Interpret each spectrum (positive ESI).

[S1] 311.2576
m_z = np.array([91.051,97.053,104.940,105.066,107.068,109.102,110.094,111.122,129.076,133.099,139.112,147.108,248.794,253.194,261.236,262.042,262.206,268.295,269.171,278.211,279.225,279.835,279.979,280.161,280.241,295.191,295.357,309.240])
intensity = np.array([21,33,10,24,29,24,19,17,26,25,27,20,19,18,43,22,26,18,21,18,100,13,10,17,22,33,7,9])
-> Small ions: 109.102 C8H13+, 105.066 C3H9N2O2+. No confident formula. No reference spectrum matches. Eluted at 1708 s.

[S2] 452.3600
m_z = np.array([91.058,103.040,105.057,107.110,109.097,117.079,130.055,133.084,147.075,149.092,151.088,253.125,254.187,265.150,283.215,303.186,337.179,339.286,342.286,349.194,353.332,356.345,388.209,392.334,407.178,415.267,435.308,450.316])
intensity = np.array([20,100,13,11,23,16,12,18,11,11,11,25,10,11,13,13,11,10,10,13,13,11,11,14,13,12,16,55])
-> Small ions: 103.040 C4H7O3+. No confident formula. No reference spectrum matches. Eluted at 1690 s.

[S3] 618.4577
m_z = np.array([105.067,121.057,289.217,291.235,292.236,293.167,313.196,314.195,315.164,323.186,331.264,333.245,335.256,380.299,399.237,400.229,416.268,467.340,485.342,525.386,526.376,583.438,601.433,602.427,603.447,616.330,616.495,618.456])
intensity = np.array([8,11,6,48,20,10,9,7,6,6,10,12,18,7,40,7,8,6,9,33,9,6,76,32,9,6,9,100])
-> Ion formula probably C33H64NO9+. Eluted at 1669 s.

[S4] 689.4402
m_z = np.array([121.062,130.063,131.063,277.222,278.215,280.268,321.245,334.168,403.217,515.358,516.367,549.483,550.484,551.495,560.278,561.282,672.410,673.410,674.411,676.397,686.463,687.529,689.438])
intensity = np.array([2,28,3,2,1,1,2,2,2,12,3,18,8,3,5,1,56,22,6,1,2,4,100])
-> Neutral losses: NH3 to 672.410. Formula candidates: C33H68N2NaO7P2+, score 0.09. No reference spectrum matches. Eluted at 1677 s.

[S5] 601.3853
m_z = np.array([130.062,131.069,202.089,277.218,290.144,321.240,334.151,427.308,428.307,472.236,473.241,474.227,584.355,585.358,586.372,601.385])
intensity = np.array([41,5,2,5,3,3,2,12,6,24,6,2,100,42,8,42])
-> Formula candidates: C34H53N2O7+, score 0.62. If right, neutral C34H49NO7, [M+NH4]+. If C34H53N2O7+: fragment formulas: 584.355 C34H50NO7+, 472.236 C26H34NO7+, 277.218 C18H29O2+. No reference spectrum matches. Eluted at 1693 s.

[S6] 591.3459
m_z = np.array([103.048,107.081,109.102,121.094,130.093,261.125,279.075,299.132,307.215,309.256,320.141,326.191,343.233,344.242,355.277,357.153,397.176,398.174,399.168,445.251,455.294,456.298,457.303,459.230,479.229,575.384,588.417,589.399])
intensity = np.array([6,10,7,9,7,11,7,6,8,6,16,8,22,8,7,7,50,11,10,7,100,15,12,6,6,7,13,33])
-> Small ions: 109.102 C8H13+, 107.081 C3H11N2O2+. No confident formula. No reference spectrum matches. Eluted at 1688 s.

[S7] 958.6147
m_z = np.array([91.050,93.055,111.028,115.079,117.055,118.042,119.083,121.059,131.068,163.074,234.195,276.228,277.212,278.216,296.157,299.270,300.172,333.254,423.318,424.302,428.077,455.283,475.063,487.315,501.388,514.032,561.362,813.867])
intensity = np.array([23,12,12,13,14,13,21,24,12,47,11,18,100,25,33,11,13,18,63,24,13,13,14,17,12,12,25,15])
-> Small ions: 117.055 C5H9O3+, 93.055 C3H9O3+. No confident formula. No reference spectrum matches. Eluted at 1673 s.

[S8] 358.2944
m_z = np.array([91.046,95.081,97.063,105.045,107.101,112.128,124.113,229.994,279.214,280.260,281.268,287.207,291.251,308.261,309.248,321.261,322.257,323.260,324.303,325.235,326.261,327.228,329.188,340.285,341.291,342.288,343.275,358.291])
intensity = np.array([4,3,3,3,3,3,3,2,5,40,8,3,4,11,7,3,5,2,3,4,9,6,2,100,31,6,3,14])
ann = ["","","","","","","","","","","","","","","","","","","","","","","","C20H38NO3+","","","","precursor"]
-> Ion formula probably C20H40NO4+. Eluted at 1666 s.

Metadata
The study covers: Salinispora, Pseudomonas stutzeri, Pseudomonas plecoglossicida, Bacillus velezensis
Mass spectrometer: micrOTOF-Q II
Preparation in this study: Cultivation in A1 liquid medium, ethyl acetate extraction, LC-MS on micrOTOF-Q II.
Extract: ethyl acetate
Medium: A1 liquid medium
Material: culture extract
Data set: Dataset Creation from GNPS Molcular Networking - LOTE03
